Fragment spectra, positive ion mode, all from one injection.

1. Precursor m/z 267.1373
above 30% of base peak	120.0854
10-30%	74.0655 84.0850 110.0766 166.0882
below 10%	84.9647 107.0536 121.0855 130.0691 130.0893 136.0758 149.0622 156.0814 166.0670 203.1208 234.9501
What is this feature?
Assigned ions: 166.0882 C9H12NO2+, 156.0814 C11H10N+. Composition C13H19N2O4+; not identified further. Much of the strong signal is not assigned to this ion. tR 2.3 min.

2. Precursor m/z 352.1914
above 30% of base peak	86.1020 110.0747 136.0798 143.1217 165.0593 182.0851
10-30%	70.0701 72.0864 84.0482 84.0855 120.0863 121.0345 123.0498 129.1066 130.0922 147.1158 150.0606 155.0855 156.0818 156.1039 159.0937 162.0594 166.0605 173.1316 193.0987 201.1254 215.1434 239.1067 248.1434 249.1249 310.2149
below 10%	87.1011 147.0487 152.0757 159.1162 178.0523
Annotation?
Tentative composition C17H26N3O5+. This scan alone may not settle the call. Much of the strong signal is not assigned to this ion. tR 3.0 min.

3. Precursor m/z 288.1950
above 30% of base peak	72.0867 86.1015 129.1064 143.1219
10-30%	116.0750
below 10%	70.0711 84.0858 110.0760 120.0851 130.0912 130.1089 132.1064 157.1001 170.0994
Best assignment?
C13H26N3O4+; most likely C13H25N3O4 as [M+H]+. No structure assigned. Much of the strong signal is not assigned to this ion. tR 3.0 min.

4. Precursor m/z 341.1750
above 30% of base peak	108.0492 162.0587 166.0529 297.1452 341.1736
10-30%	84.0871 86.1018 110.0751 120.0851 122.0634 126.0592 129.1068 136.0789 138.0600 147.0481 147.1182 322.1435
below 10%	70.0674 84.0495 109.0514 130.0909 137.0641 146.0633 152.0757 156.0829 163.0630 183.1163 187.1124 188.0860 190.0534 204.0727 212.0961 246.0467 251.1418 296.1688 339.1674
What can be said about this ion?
Unassigned. tR 3.1 min.

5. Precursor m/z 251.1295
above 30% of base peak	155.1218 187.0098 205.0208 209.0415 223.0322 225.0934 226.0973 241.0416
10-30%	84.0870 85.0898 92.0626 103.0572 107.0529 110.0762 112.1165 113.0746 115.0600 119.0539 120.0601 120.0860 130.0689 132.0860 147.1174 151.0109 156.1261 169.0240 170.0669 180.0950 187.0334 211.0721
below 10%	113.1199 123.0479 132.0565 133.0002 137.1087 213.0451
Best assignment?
No annotation. tR 3.4 min.

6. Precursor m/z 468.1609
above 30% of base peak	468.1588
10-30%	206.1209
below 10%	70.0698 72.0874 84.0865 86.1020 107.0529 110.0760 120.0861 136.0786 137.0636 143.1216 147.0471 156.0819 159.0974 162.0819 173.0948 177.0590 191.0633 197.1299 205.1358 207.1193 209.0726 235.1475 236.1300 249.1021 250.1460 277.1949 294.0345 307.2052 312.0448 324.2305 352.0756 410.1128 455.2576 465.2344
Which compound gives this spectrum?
Not annotated. tR 3.6 min.

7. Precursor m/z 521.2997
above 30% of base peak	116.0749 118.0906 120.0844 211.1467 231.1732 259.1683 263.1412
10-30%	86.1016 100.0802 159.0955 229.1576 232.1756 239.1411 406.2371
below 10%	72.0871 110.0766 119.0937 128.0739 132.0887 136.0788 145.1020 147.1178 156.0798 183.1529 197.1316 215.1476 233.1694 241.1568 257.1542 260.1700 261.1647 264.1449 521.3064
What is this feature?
Fragment formulas: 263.1412 C14H19N2O3+, 259.1683 C12H23N2O4+, 231.1732 C11H23N2O3+, 211.1467 C11H19N2O2+. Tentative composition C26H41N4O7+. tR 3.8 min.

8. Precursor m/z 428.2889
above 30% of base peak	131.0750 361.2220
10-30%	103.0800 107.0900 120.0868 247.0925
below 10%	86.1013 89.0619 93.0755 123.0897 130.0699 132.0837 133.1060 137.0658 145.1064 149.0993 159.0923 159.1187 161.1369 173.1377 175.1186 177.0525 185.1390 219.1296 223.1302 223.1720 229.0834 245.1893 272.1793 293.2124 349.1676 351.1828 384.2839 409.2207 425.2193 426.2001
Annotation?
Tentative composition C19H42NO9+. This ion alone may not settle the call. tR 4.3 min.

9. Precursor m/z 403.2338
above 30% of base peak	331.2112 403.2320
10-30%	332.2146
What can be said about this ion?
C18H36NaO8+; most likely C18H36O8 as [M+Na]+. No structure assigned. tR 4.5 min.
Possible structures for C18H36O8 [M+Na]+ (probability): CC(O)COC(C)COC(C)COC(C)COC(C)COCCC(=O)O, p=0.30; CCC(C)COCCOCCOCCOCCOCCOCCC(=O)O, p=0.12; CC(O)COC(C)COC(C)COC(C)COC(C)COC(C)C(=O)O (in silico), p=0.03; not listed, p=0.55

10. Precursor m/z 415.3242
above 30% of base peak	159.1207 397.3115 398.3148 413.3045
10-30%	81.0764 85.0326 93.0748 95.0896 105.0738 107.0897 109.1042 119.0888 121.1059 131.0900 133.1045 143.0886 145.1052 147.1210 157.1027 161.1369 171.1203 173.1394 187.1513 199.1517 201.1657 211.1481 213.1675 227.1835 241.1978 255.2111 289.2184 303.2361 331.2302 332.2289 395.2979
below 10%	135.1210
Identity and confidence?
Composition C27H43O3+; not identified further. This scan alone may not settle the call. Much of the strong signal is not assigned to this ion. tR 5.5 min.

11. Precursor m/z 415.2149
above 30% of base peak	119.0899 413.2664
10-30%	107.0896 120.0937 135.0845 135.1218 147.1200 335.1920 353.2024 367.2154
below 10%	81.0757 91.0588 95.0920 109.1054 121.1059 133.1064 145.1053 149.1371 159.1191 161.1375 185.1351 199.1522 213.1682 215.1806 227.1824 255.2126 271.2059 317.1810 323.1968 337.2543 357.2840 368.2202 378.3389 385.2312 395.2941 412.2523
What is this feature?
Peaks explained: 227.1824 C17H23+, 215.1806 C16H23+, 185.1351 C14H17+, 159.1191 C12H15+. Tentative composition C24H31O6+. Much of the strong signal is not assigned to this ion. tR 6.0 min.

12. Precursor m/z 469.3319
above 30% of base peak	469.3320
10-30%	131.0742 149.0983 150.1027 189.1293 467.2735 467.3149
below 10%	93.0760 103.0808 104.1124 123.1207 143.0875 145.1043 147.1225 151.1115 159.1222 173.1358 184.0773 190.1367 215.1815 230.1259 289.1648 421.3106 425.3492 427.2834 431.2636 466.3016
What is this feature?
Losses from the precursor: C3H6 to 427.2834. tR 6.6 min.

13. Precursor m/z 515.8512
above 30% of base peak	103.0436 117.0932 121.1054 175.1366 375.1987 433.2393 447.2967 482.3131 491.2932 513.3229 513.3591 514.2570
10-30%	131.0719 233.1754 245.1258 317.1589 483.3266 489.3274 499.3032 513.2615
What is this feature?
Unassigned. tR 7.2 min.

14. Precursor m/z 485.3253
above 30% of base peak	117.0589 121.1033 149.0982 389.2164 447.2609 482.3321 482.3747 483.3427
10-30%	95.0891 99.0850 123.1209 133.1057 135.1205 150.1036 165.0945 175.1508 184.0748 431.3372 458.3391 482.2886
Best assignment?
Unknown. tR 7.2 min.

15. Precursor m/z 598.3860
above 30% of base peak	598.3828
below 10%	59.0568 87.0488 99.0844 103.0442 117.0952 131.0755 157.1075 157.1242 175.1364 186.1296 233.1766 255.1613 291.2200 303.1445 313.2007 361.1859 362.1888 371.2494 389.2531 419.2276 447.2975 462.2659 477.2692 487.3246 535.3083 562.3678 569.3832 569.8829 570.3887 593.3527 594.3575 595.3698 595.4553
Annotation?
Losses from the precursor: 2 H2O to 562.3678. tR 7.6 min.

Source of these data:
Sample origin: Mus musculus
MS platform: impact
This injection: health: healthy; time: day 21 post-infection; latitude and longitude as deposited: 32.84 N, 117.26 W; treatment: uninfected control; method: LC-MS C18 positive ESI, maXis Impact; material: feces; extract: 50% methanol; infection phase: post
Repository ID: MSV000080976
